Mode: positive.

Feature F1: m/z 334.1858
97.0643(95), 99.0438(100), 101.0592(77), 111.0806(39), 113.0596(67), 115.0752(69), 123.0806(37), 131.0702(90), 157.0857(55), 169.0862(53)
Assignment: Likely formula C15H24O7 ([M+NH4]+, ion C15H28NO7+). This scan alone may not settle the call. (p = 0.75). RT 2.9 min.
Peak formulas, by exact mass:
  169.0862 C9H13O3+
  157.0857 C8H13O3+
  131.0702 C6H11O3+
  123.0806 C8H11O+
  115.0752 C6H11O2+
  113.0596 C6H9O2+
  111.0806 C7H11O+
  101.0592 C5H9O2+
  99.0438 C5H7O2+
  97.0643 C6H9O+

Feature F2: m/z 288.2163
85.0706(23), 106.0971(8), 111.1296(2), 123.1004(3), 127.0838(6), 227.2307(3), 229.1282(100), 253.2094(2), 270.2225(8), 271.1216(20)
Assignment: Composition C15H30NO4+; not identified further. This scan alone may not settle the call. Some main peaks are unassigned, so the spectrum may be mixed. RT 2.9 min.

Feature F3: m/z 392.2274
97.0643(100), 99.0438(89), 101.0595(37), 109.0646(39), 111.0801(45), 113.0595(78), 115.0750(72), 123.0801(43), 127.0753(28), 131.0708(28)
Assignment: Ion formula probably C18H34NO8+. (p = 0.64). RT 2.9 min.
Peak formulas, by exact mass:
  131.0708 C6H11O3+
  127.0753 C7H11O2+
  123.0801 C8H11O+
  115.0750 C6H11O2+
  113.0595 C6H9O2+
  111.0801 C7H11O+
  109.0646 C7H9O+
  101.0595 C5H9O2+
  99.0438 C5H7O2+
  97.0643 C6H9O+

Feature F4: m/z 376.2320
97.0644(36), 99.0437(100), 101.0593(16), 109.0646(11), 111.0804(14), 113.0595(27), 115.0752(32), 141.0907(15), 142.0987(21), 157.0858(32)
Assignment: Ion formula probably C18H34NO7+. Another ion of the same compound would help confirm this. (p = 0.65). RT 3.0 min.
Peak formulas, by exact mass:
  157.0858 C8H13O3+
  141.0907 C8H13O2+
  115.0752 C6H11O2+
  113.0595 C6H9O2+
  111.0804 C7H11O+
  109.0646 C7H9O+
  101.0593 C5H9O2+
  99.0437 C5H7O2+
  97.0644 C6H9O+

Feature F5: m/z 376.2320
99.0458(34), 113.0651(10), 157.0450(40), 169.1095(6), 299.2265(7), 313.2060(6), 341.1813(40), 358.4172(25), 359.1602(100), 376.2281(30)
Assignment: Ion formula probably C18H34NO7+. This scan alone may not settle the call. Some main peaks are unassigned, so the spectrum may be mixed. RT 3.0 min.

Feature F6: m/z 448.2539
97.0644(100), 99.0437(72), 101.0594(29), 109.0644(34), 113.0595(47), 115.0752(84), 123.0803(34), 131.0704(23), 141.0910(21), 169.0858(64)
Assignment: Ion formula probably C21H38NO9+. (p = 0.59). RT 3.0 min.
Peak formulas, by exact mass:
  169.0858 C9H13O3+
  141.0910 C8H13O2+
  131.0704 C6H11O3+
  123.0803 C8H11O+
  115.0752 C6H11O2+
  113.0595 C6H9O2+
  109.0644 C7H9O+
  101.0594 C5H9O2+
  99.0437 C5H7O2+
  97.0644 C6H9O+

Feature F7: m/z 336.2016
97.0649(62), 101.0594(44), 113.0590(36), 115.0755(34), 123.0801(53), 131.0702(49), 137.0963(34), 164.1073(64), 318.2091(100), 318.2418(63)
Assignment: Ion formula probably C15H30NO7+. Another ion of the same compound would help confirm this. (p = 0.81). RT 3.1 min.
Peak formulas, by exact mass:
  164.1073 C10H14NO+
  137.0963 C9H13O+
  131.0702 C6H11O3+
  123.0801 C8H11O+
  115.0755 C6H11O2+
  113.0590 C6H9O2+
  101.0594 C5H9O2+
  97.0649 C6H9O+

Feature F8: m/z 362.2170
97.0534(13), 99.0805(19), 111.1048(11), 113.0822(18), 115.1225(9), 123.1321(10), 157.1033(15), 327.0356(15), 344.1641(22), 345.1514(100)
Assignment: Composition C17H32NO7+; not identified further. This scan alone may not settle the call. RT 3.1 min.

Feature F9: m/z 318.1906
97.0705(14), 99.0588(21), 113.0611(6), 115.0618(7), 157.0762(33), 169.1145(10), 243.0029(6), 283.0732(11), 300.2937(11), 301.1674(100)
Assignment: Ion formula probably C15H28NO6+. This scan alone may not settle the call. RT 3.1 min.

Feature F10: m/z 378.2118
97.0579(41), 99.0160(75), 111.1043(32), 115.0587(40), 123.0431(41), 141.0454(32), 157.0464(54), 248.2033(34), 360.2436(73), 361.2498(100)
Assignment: Ion formula probably C17H32NO8+. This scan alone may not settle the call. Some main peaks are unassigned, so the spectrum may be mixed. RT 3.2 min.

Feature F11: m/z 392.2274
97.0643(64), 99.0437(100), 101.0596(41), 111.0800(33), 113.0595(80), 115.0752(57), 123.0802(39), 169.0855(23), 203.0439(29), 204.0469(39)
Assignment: Ion formula probably C18H34NO8+. (p = 0.64). RT 3.2 min.
Peak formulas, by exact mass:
  169.0855 C9H13O3+
  123.0802 C8H11O+
  115.0752 C6H11O2+
  113.0595 C6H9O2+
  111.0800 C7H11O+
  101.0596 C5H9O2+
  99.0437 C5H7O2+
  97.0643 C6H9O+

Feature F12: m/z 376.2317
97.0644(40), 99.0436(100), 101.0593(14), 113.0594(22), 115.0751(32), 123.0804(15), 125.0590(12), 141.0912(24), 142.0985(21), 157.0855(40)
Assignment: Likely formula C18H30O7 ([M+NH4]+, ion C18H34NO7+). This scan alone may not settle the call. (p = 0.75). RT 3.2 min.
Peak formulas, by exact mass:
  157.0855 C8H13O3+
  141.0912 C8H13O2+
  125.0590 C7H9O2+
  123.0804 C8H11O+
  115.0751 C6H11O2+
  113.0594 C6H9O2+
  101.0593 C5H9O2+
  99.0436 C5H7O2+
  97.0644 C6H9O+

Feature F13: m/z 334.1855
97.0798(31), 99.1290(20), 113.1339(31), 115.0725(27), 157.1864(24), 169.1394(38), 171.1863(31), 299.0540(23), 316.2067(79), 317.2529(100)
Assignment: Composition C15H28NO7+; not identified further. This scan alone may not settle the call. Some main peaks are unassigned, so the spectrum may be mixed. RT 3.2 min.

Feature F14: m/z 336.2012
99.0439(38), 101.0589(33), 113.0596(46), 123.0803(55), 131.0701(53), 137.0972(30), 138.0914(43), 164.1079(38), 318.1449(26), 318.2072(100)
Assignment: Small ions: 131.0701 C6H11O3+, 123.0803 C8H11O+, 113.0596 C6H9O2+, 99.0439 C5H7O2+. RT 3.2 min.

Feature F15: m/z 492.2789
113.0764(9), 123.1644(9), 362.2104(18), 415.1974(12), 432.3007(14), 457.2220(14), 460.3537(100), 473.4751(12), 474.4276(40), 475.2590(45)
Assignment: Composition C23H42NO10+; not identified further. This scan alone may not settle the call. RT 3.3 min.

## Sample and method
MS platform: LTQ Velos ETD
Sample: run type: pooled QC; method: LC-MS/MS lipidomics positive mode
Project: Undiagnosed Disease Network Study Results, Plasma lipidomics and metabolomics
